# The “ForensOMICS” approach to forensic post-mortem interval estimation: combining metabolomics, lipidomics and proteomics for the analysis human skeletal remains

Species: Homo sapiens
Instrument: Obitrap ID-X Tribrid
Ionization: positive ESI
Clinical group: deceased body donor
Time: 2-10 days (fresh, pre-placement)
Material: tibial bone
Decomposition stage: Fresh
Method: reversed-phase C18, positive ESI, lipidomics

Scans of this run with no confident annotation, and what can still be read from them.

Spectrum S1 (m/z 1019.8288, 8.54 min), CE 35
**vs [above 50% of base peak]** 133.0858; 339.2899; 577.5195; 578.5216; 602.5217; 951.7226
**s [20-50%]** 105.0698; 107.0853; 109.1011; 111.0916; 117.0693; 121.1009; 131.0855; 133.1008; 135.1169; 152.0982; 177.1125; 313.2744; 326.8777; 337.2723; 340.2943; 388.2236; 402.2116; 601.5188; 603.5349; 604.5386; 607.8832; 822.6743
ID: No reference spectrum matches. No confident formula. By mass alone: 135.1169 C10H15+, 131.0855 C10H11+, 117.0693 C9H9+, 111.0916 C6H11N2+, 109.1011 C8H13+, 107.0853 C8H11+, 105.0698 C8H9+.

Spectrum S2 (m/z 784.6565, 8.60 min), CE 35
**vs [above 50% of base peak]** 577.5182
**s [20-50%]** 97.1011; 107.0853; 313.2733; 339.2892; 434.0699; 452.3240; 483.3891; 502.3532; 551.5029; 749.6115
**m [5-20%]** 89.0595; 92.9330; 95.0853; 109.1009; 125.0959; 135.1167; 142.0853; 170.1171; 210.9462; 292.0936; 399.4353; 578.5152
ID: A weak lead: HexCer 40:2;O2, C46H87NO8, [M+H]+. The selected precursor is its M+2 isotope peak. Estimated probability 0.52.

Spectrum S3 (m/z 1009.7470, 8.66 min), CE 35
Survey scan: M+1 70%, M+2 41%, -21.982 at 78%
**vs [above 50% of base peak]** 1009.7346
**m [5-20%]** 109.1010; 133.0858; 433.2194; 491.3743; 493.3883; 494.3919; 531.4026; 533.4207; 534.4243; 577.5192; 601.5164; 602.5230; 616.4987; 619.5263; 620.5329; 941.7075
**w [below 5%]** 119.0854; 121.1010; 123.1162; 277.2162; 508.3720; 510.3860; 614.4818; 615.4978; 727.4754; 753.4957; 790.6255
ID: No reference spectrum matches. No confident formula. By mass alone: 123.1162 C9H15+, 119.0854 C9H11+, 109.1010 C8H13+.

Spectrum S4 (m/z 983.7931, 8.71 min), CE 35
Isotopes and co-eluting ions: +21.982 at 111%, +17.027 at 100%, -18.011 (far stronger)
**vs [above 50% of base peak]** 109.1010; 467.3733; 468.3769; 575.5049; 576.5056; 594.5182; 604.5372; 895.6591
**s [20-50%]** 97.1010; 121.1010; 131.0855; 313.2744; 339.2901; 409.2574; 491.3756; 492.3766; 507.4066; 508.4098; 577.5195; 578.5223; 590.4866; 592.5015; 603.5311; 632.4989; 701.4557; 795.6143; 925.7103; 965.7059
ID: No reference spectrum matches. No confident formula. By mass alone: 131.0855 C10H11+, 109.1010 C8H13+, 97.1010 C7H13+.

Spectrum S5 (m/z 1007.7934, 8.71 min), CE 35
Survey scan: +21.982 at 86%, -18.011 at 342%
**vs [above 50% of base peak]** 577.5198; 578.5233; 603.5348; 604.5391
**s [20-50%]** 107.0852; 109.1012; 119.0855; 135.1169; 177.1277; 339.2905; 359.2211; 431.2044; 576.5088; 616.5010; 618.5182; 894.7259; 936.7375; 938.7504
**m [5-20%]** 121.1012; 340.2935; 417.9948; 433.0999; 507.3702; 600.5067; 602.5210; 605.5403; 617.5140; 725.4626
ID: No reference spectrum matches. No confident formula. By mass alone: 135.1169 C10H15+, 119.0855 C9H11+, 109.1012 C8H13+, 107.0852 C8H11+.

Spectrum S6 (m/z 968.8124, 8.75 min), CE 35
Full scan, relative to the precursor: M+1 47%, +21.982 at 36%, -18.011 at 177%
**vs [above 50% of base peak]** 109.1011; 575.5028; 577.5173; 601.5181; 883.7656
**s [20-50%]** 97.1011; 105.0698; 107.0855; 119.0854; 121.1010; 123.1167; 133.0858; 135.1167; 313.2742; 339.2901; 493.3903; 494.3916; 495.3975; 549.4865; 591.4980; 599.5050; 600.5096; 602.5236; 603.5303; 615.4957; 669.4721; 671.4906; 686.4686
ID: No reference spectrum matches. No confident formula. By mass alone: 135.1167 C10H15+, 123.1167 C9H15+, 119.0854 C9H11+, 109.1011 C8H13+, 107.0855 C8H11+, 105.0698 C8H9+, 97.1011 C7H13+.

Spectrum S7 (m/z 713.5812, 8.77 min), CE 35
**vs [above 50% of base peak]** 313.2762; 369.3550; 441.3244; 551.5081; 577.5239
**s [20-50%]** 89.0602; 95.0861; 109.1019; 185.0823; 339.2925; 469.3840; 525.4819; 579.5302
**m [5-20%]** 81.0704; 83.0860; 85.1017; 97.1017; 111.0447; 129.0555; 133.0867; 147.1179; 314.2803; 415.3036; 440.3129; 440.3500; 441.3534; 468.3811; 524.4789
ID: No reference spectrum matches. No confident formula. By mass alone: 111.0447 C6H7O2+, 109.1019 C8H13+, 97.1017 C7H13+, 95.0861 C7H11+, 89.0602 C4H9O2+, 85.1017 C6H13+, 83.0860 C6H11+, 81.0704 C6H9+. Possible markers: 89.0602 (polyethylene glycol unit). The spectrum may be mixed.

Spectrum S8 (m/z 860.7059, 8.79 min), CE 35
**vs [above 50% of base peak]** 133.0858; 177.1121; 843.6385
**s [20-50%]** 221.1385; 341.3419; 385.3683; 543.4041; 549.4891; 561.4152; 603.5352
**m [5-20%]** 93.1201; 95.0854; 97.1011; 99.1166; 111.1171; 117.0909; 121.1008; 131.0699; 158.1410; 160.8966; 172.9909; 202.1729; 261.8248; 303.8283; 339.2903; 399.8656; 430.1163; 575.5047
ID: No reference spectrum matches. No confident formula. By mass alone: 117.0909 C6H13O2+, 111.1171 C8H15+, 99.1166 C7H15+, 97.1011 C7H13+, 95.0854 C7H11+. The spectrum may be mixed.

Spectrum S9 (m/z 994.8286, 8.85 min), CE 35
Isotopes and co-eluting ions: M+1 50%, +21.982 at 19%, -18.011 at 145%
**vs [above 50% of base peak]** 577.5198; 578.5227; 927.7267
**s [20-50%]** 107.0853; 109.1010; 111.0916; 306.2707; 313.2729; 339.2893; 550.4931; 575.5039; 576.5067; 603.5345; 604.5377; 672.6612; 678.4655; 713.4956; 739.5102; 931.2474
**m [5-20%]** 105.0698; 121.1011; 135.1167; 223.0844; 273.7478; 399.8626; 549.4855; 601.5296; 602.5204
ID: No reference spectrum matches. No confident formula. By mass alone: 135.1167 C10H15+, 111.0916 C6H11N2+, 109.1010 C8H13+, 107.0853 C8H11+, 105.0698 C8H9+.

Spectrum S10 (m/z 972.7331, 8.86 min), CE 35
**vs [above 50% of base peak]** 264.2686 [C18H34N+]
**s [20-50%]** 630.6186 [C42H80NO2+]; 954.7267 [C54H100NO12+ loss of H2O]
**m [5-20%]** 252.2685 [C17H34N+]; 282.2792 [C18H36NO+]; 575.5031 [C37H67O4+]; 601.5197 [C39H69O4+]; 603.5319 [C39H71O4+]; 612.6080 [C42H78NO+]; 645.4724; 655.4938; 842.6183; 884.6649 [C53H90NO9+ loss of CH12O4]
**w [below 5%]** 107.0853; 109.1010; 121.1010; 135.1167; 277.2161; 339.2898 [C21H39O3+]; 577.5186; 639.4979; 643.5305; 657.5085; 690.4985; 712.4863; 768.5458; 856.6316 [C51H86NO9+]; 901.7267
ID: Likely formula C54H101NO13 ([M+H]+, ion C54H102NO13+). Estimated probability 0.78. The spectrum may be mixed.

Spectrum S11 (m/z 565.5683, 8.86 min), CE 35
**vs [above 50% of base peak]** 282.2793 [C18H36NO+]; 310.3107 [C20H40NO+]
**s [20-50%]** 281.2953 [C18H37N2+]; 299.3058 [C18H39N2O+]; 309.3267 [C20H41N2+]; 327.3373 [C20H43N2O+]; 565.5676 [precursor]
**m [5-20%]** 89.0596
**w [below 5%]** 83.9967; 85.1012; 123.9875; 133.0859; 177.1115; 243.9012; 310.2892; 534.4044
ID: [M+H]+ of C36H72N2O2; probably N-[2-(hexadecanoylamino)ethyl]octadecanamide, CCCCCCCCCCCCCCCCCC(=O)NCCNC(=O)CCCCCCCCCCCCCCC or a near isomer. Estimated probability 0.73.
Chance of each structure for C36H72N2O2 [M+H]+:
  N-[2-(hexadecanoylamino)ethyl]octadecanamide, CCCCCCCCCCCCCCCCCC(=O)NCCNC(=O)CCCCCCCCCCCCCCC (73%)
  not listed (27%)

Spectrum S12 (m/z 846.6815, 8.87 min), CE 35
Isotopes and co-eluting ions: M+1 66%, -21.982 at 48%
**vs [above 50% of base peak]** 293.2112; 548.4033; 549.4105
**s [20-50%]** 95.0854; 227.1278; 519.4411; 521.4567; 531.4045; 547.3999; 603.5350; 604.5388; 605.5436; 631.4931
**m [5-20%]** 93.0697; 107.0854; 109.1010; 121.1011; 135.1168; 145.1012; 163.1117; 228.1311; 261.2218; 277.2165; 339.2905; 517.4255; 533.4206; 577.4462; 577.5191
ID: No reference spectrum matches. No confident formula. By mass alone: 163.1117 C11H15O+, 145.1012 C11H13+, 135.1168 C10H15+, 109.1010 C8H13+, 107.0854 C8H11+, 95.0854 C7H11+, 93.0697 C7H9+.

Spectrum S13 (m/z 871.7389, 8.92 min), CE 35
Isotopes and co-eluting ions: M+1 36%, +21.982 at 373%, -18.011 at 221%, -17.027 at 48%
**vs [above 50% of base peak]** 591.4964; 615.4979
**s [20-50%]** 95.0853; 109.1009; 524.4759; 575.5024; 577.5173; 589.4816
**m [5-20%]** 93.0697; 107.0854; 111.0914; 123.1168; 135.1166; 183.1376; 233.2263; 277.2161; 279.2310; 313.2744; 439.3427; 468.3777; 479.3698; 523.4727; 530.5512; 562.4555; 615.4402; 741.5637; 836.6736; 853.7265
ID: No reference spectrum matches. No confident formula. Losses from the precursor: H2O to 853.7265. By mass alone: 135.1166 C10H15+, 123.1168 C9H15+, 111.0914 C6H11N2+, 109.1009 C8H13+, 107.0854 C8H11+, 95.0853 C7H11+, 93.0697 C7H9+.

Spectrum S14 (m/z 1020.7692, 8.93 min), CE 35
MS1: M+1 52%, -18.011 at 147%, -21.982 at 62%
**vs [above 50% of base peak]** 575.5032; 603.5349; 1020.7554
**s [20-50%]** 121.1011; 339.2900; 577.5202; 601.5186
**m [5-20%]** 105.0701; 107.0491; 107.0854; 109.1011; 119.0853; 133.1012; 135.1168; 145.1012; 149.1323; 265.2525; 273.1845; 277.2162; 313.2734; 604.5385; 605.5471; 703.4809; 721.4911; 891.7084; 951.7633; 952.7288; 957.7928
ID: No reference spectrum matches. No confident formula. By mass alone: 149.1323 C11H17+, 145.1012 C11H13+, 135.1168 C10H15+, 119.0853 C9H11+, 109.1011 C8H13+, 107.0854 C8H11+, 107.0491 C7H7O+, 105.0701 C8H9+.

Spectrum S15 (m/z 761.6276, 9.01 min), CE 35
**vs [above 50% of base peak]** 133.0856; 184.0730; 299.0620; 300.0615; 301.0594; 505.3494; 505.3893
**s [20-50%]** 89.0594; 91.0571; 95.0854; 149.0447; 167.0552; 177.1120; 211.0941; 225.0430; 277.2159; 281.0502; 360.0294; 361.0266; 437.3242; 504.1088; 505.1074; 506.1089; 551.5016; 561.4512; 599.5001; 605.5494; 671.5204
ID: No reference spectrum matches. No confident formula. By mass alone: 95.0854 C7H11+, 89.0594 C4H9O2+. Possible markers: 89.0594 (polyethylene glycol unit). The spectrum may be mixed.

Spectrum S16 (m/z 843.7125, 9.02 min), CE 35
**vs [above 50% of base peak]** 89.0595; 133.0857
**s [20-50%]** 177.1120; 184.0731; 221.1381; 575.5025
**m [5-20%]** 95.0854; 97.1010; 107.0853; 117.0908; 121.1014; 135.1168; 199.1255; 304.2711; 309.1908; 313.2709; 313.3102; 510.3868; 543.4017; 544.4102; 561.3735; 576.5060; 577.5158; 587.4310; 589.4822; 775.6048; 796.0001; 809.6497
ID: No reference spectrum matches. No confident formula. By mass alone: 135.1168 C10H15+, 107.0853 C8H11+, 97.1010 C7H13+, 95.0854 C7H11+, 89.0595 C4H9O2+. Possible markers: 89.0595 (polyethylene glycol unit).

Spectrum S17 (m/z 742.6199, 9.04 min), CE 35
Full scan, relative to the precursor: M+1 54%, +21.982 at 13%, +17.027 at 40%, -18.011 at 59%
**vs [above 50% of base peak]** 313.2738 [C19H37O3+]; 471.3674 [C27H51O6+]; 551.5042 [C35H67O4+]
**s [20-50%]** 89.0596; 133.0858; 369.3527 [C27H45+]; 470.3569; 709.5905; 727.5563
**m [5-20%]** 83.0854 [C6H11+]; 85.1011 [C6H13+]; 95.0854 [C7H11+]; 109.1011 [C8H13+]; 117.0908 [C6H13O2+]; 123.1165 [C9H15+]; 177.1121; 213.1121 [C11H17O4+]; 214.1154; 221.1386; 239.2371 [C16H31O+]; 313.3083 [C20H41O2+]; 367.2851 [C22H39O4+]; 381.3011 [C23H41O4+]; 453.3582 [C27H49O5+]; 469.3541 [C27H49O6+]; 503.3074; 552.5059; 553.5092
ID: Likely formula C43H80O8 ([M+NH4]+, ion C43H84NO8+). Estimated probability 0.85.

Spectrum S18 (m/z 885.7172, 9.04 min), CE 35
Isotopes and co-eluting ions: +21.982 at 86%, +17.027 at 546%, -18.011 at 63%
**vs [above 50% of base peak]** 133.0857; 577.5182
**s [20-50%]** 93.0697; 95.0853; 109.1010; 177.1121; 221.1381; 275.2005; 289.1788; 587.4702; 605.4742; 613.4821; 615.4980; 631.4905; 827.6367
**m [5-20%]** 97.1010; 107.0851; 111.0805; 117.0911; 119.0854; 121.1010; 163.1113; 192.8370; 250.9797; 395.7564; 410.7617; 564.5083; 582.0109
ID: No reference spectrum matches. No confident formula. By mass alone: 119.0854 C9H11+, 117.0911 C6H13O2+, 111.0805 C7H11O+, 109.1010 C8H13+, 107.0851 C8H11+, 97.1010 C7H13+, 95.0853 C7H11+, 93.0697 C7H9+.

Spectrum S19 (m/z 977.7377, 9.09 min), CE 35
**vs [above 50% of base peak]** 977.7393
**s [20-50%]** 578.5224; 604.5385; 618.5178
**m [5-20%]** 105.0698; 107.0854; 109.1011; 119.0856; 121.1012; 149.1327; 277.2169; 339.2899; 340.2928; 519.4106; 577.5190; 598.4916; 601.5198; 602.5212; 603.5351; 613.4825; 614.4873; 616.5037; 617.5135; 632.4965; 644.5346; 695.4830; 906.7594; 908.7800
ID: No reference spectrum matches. No confident formula. By mass alone: 149.1327 C11H17+, 119.0856 C9H11+, 109.1011 C8H13+, 107.0854 C8H11+, 105.0698 C8H9+. The spectrum may be mixed.
